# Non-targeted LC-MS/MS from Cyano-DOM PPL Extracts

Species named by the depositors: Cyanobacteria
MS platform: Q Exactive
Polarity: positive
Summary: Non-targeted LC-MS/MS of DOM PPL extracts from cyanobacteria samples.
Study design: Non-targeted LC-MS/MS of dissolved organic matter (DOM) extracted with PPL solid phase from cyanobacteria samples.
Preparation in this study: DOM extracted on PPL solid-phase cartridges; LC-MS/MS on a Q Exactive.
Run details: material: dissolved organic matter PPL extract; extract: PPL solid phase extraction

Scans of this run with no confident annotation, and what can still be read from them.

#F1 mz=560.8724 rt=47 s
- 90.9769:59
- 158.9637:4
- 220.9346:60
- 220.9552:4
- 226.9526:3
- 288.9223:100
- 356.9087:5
Reads as inorganic or metal-containing ion.

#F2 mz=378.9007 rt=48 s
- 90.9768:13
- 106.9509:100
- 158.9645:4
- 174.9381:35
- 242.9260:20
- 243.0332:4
Reads as inorganic or metal-containing ion.

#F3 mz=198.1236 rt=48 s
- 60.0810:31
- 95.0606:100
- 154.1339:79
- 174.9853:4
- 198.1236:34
Likely Hercynine, C[N+](C)(C)C(Cc1cnc[nH]1)C(=O)[O-] (C9H15N3O2, [M+H]+). Likely class: Carboxylic acids and derivatives.
Peak assignments: 60.0810 = C3H10N+ protonated trimethylamine | 95.0606 = C5H7N2+ (C4H9NO2 lost) | 154.1339 = C8H16N3+ (CO2 lost) | 198.1236 = C9H16N3O2+ precursor
Ranked candidates for C9H15N3O2 [M+H]+: Hercynine, C[N+](C)(C)C(Cc1cnc[nH]1)C(=O)[O-] (71%) | none of these (29%)

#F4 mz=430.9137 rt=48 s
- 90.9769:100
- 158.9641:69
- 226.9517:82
Reads as inorganic or metal-containing ion.

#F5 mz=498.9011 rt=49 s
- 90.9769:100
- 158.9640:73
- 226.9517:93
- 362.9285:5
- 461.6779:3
Likely salt cluster ion: C7H3O10F6Na6+.

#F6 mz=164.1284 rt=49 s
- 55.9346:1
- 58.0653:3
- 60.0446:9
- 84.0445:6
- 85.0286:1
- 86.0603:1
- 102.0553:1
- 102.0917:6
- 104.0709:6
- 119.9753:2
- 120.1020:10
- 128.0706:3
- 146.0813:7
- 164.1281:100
[M]+ of C7H18NO3; best candidate, uncertain: tris(2-hydroxyethyl)-methylazanium, C[N+](CCO)(CCO)CCO. Likely class: Organonitrogen compounds.
Peak assignments: 58.0653 = C3H8N+ (C4H10O3 lost) | 60.0446 = C2H6NO+ (C5H12O2 lost) | 84.0445 = C4H6NO+ (C3H12O2 lost) | 85.0286 = C4H5O2+ (C3H13NO lost) | 86.0603 = C4H8NO+ (C3H10O2 lost) | 102.0553 = C4H8NO2+ (C3H10O lost) | 102.0917 = C5H12NO+ (C2H6O2 lost) | 104.0709 = C4H10NO2+ (C3H8O lost) | 120.1020 = C5H14NO2+ (C2H4O lost) | 164.1281 = C7H18NO3+ precursor
Ranked candidates for C7H18NO3 [M]+: tris(2-hydroxyethyl)-methylazanium, C[N+](CCO)(CCO)CCO (70%) | none of these (30%)

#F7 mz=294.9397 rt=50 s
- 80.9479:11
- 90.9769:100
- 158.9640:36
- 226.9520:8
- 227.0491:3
Reads as inorganic or metal-containing ion.

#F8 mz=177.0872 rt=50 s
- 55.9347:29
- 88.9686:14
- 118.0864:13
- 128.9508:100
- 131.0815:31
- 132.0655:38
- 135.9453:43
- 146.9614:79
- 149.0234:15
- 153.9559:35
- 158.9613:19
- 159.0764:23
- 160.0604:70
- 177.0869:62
Ion formula C6H13N2O4+; adduct and structure open. Much of the strong signal is not assigned to this ion.

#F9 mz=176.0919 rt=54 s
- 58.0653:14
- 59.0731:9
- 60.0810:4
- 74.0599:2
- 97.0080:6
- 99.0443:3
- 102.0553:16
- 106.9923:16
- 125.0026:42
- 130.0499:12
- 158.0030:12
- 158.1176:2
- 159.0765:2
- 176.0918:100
Best ion formula, uncertain: C7H14NO4+.

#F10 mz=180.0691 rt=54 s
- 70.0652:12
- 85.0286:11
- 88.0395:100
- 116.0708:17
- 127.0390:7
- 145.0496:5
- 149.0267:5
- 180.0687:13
Likely 2-(methylamino)-4-methylsulfinylbutanoic acid, CNC(CC[S+](C)[O-])C(=O)O (C6H13NO3S, [M+H]+). Likely class: Carboxylic acids and derivatives.
Peak assignments: 70.0652 = C4H8N+ (C2H6O3S lost) | 85.0286 = C4H5O2+ (C2H9NOS lost) | 88.0395 = C3H6NO2+ (C3H8OS lost) | 116.0708 = C5H10NO2+ (CH4OS lost) | 149.0267 = C5H9O3S+ (CH5N lost) | 180.0687 = C6H14NO3S+ precursor
Ranked candidates for C6H13NO3S [M+H]+: 2-(methylamino)-4-methylsulfinylbutanoic acid, CNC(CC[S+](C)[O-])C(=O)O (74%) | none of these (26%)

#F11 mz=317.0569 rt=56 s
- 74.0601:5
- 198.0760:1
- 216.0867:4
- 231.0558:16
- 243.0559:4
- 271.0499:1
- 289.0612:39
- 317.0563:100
Losses from the precursor: CO to 289.0612, C3H2O3 to 231.0558. By mass alone: 74.0601 C3H8NO+. Candidate ion formulas, none certain: C13H14N2NaO4S+ (score 0.17, explains 97%). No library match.

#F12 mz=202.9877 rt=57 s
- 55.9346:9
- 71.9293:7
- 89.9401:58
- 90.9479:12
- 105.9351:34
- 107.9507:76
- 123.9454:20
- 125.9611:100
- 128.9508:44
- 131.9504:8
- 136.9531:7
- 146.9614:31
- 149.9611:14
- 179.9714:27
Reads as inorganic or metal-containing ion.

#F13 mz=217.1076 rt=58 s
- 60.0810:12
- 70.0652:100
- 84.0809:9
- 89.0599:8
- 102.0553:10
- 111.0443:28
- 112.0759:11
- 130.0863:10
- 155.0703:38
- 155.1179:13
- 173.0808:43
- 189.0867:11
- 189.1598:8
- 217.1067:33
By mass alone: 89.0599 C4H9O2+, 84.0809 C5H10N+, 70.0652 C4H8N+, 60.0810 C3H10N+. No confident formula. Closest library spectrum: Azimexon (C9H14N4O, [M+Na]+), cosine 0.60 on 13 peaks; too weak to name it.

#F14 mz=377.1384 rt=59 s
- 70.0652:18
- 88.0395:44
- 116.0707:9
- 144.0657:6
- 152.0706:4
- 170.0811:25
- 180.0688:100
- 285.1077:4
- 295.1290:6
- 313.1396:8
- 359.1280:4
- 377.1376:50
Candidate ion formulas, none certain: C15H25N2O7S+ (score 0.55, explains 100%). If right, neutral C15H24N2O7S, [M+H]+. If C15H25N2O7S+: peaks explained: 313.1396 C14H21N2O6+, 295.1290 C14H19N2O5+, 180.0688 C6H14NO3S+, 170.0811 C8H12NO3+, 152.0706 C8H10NO2+, 144.0657 C6H10NO3+, 116.0707 C5H10NO2+, 88.0395 C3H6NO2+, 70.0652 C4H8N+. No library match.

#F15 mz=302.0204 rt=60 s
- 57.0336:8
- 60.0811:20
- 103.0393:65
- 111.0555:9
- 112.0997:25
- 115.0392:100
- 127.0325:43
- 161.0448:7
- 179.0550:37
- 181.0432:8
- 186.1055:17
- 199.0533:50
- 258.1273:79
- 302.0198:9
By mass alone: 111.0555 C5H7N2O+, 60.0811 C3H10N+, 57.0336 C3H5O+. No confident formula. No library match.

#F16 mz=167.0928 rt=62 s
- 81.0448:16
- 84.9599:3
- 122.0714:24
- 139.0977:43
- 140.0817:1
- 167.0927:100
[M+H]+ of C7H10N4O; best candidate, uncertain: 4-amino-5-formamidomethyl-2-methylpyrimidine, Cc1ncc(CNC=O)c(N)n1.
Peak assignments: 81.0448 = C4H5N2+ (C3H6N2O lost) | 122.0714 = C6H8N3+ (CH3NO lost) | 139.0977 = C6H11N4+ (CO lost) | 167.0927 = C7H11N4O+ precursor
Ranked candidates for C7H10N4O [M+H]+: 4-amino-5-formamidomethyl-2-methylpyrimidine, Cc1ncc(CNC=O)c(N)n1 (65%) | none of these (35%)

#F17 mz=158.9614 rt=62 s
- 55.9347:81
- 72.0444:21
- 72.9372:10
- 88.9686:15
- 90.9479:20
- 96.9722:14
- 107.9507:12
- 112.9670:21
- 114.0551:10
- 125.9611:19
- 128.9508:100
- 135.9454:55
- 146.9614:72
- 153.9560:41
Reads as inorganic or metal-containing ion.

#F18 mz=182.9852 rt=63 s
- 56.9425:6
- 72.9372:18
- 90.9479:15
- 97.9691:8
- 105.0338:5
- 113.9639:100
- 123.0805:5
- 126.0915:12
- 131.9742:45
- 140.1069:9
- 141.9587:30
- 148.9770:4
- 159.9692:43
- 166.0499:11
Reads as inorganic or metal-containing ion.

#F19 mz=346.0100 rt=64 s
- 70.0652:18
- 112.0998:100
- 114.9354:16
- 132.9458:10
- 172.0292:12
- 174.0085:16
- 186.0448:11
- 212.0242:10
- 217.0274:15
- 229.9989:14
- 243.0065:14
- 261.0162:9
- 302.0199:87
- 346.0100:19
Likely iron adduct ion: FeC10H14N2O8+.

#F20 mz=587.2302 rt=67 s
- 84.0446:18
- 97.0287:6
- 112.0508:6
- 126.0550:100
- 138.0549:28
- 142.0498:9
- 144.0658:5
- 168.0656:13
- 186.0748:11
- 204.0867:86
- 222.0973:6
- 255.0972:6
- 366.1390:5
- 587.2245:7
Likely formula C22H38N2O16 ([M+H]+, ion C22H39N2O16+). Likely class: Organooxygen compounds.
Peak assignments: 84.0446 = C4H6NO+ | 97.0287 = C5H5O2+ | 126.0550 = C6H8NO2+ | 138.0549 = C7H8NO2+ | 142.0498 = C6H8NO3+ | 144.0658 = C6H10NO3+ | 168.0656 = C8H10NO3+ | 204.0867 = C8H14NO5+ | 222.0973 = C8H16NO6+ | 255.0972 = C11H15N2O5+ | 366.1390 = C14H24NO10+ | 587.2245 = C22H39N2O16+ precursor
Ranked candidates for C22H38N2O16 [M+H]+: beta-Gal-(1->3)-[beta-GlcNAc-(1->6)]-GalNAc, CC(=O)NC1C(OCC2OC(O)C(NC(C)=O)C(OC3OC(CO)C(O)C(O)C3O)C2O)OC(CO)C(O)C1O (22%) | none of these (78%)

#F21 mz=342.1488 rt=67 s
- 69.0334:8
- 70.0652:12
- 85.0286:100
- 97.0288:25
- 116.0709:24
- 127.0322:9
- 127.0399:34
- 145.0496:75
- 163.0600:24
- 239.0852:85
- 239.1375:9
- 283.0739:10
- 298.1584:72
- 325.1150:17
Losses from the precursor: CO2 to 298.1584, C3H9N to 283.0739. By mass alone: 127.0399 C6H7O3+, 116.0709 C5H10NO2+, 97.0288 C5H5O2+, 85.0286 C4H5O2+, 70.0652 C4H8N+. Candidate ion formulas, none certain: C15H24N3O4S+ (score 0.19, explains 81%). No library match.

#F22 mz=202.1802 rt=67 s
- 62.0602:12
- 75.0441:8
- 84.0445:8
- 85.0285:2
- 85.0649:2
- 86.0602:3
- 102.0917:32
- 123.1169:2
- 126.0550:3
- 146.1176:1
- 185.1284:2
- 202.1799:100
Likely 4-Hydroxy-1-(2-hydroxyethyl)-2,2,6,6-tetramethylpiperidine, CC1(C)CC(O)CC(C)(C)N1CCO (C11H23NO2, [M+H]+). Likely class: Piperidines.
Peak assignments: 62.0602 = C2H8NO+ (C9H16O lost) | 75.0441 = C3H7O2+ (C8H17N lost) | 84.0445 = C4H6NO+ (C7H18O lost) | 85.0285 = C4H5O2+ (C7H19N lost) | 85.0649 = C5H9O+ (C6H15NO lost) | 86.0602 = C4H8NO+ (C7H16O lost) | 102.0917 = C5H12NO+ (C6H12O lost) | 123.1169 = C9H15+ (C2H9NO2 lost) | 146.1176 = C7H16NO2+ (C4H8 lost) | 202.1799 = C11H24NO2+ precursor
Ranked candidates for C11H23NO2 [M+H]+: 4-Hydroxy-1-(2-hydroxyethyl)-2,2,6,6-tetramethylpiperidine, CC1(C)CC(O)CC(C)(C)N1CCO (75%) | 1-(2-hydroxyethyl)-2,2,5,6-tetramethylpiperidin-4-ol, CC1C(O)CC(C)(C)N(CCO)C1C (4%) | 1-(2-hydroxyethyl)-2,2,5,5-tetramethylpiperidin-4-ol, CC1(C)CN(CCO)C(C)(C)CC1O (4%) | none of these (17%)

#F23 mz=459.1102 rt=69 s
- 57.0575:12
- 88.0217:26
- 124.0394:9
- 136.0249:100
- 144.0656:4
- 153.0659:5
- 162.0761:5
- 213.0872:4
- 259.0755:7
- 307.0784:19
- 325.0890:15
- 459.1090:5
Candidate ion formulas, none certain: C15H27N2O10S2+ (score 0.16, explains 100%). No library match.

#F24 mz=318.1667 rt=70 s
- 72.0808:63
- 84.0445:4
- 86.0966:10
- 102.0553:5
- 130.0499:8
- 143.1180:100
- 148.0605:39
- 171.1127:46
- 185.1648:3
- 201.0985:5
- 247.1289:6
Tentatively Ala-Val-Glu, CC(N)C(=O)NC(C(=O)NC(CCC(=O)O)C(=O)O)C(C)C or a related isomer (C13H23N3O6, [M+H]+). Likely class: Polypeptides.
Peak assignments: 72.0808 = C4H10N+ | 86.0966 = C5H12N+ | 102.0553 = C4H8NO2+ | 130.0499 = C5H8NO3+ (C8H16N2O3 lost) | 143.1180 = C7H15N2O+ (C6H9NO5 lost) | 148.0605 = C5H10NO4+ (C8H14N2O2 lost) | 171.1127 = C8H15N2O2+ (C5H9NO4 lost) | 247.1289 = C10H19N2O5+ (C3H5NO lost)
Ranked candidates for C13H23N3O6 [M+H]+: Ala-Val-Glu, CC(N)C(=O)NC(C(=O)NC(CCC(=O)O)C(=O)O)C(C)C (29%) | none of these (71%)

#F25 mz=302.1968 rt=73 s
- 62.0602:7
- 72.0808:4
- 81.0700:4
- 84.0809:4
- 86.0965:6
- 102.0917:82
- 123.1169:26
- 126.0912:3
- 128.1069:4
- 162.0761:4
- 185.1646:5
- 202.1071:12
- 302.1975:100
Tentatively CC1(C)CC(OC(=O)CCC(=O)O)CC(C)(C)N1CCO or a related isomer (C15H27NO5, [M+H]+).
Peak assignments: 62.0602 = C2H8NO+ | 72.0808 = C4H10N+ | 81.0700 = C6H9+ | 84.0809 = C5H10N+ | 86.0965 = C5H12N+ | 102.0917 = C5H12NO+ | 123.1169 = C9H15+ (C6H13NO5 lost) | 128.1069 = C7H14NO+ (C8H14O4 lost) | 162.0761 = C6H12NO4+ (C9H16O lost) | 202.1071 = C9H16NO4+ (C6H12O lost) | 302.1975 = C15H28NO5+ precursor
Ranked candidates for C15H27NO5 [M+H]+: CC1(C)CC(OC(=O)CCC(=O)O)CC(C)(C)N1CCO (37%) | CC1(C)CC(O)CC(C)(C)N1CCOC(=O)CCC(=O)O (5%) | CCON1C(C)(C)CC(OC(=O)CCC(=O)O)CC1(C)C (4%) | CC(O)N1C(C)(C)CC(OC(=O)CCC(=O)O)CC1(C)C (3%) | none of these (51%)

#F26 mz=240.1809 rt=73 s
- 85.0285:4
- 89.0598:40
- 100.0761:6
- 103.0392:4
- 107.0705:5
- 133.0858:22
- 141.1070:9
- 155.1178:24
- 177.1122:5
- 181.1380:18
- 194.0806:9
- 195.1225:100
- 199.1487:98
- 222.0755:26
Ion formula C10H26NO5+; adduct and structure open. A better scan would help confirm this. Much of the strong signal is not assigned to this ion.

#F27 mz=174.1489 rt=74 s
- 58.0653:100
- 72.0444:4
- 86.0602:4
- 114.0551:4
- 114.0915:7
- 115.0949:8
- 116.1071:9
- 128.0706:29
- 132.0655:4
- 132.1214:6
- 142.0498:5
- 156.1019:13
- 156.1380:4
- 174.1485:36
Likely formula C9H19NO2 ([M+H]+, ion C9H20NO2+).
Peak assignments: 58.0653 = C3H8N+ (C6H12O2 lost) | 114.0915 = C6H12NO+ (C3H8O lost) | 116.1071 = C6H14NO+ (C3H6O lost) | 156.1380 = C9H18NO+ (H2O lost) | 174.1485 = C9H20NO2+ precursor

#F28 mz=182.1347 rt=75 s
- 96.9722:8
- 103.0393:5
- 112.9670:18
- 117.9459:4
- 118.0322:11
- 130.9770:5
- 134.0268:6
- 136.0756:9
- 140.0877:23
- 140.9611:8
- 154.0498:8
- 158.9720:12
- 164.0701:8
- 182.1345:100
Losses from the precursor: C3H6 to 140.0877. No confident formula. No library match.

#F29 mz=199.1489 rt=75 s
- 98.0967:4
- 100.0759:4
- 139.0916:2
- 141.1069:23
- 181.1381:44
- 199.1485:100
Losses from the precursor: H2O to 181.1381. No confident formula. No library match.
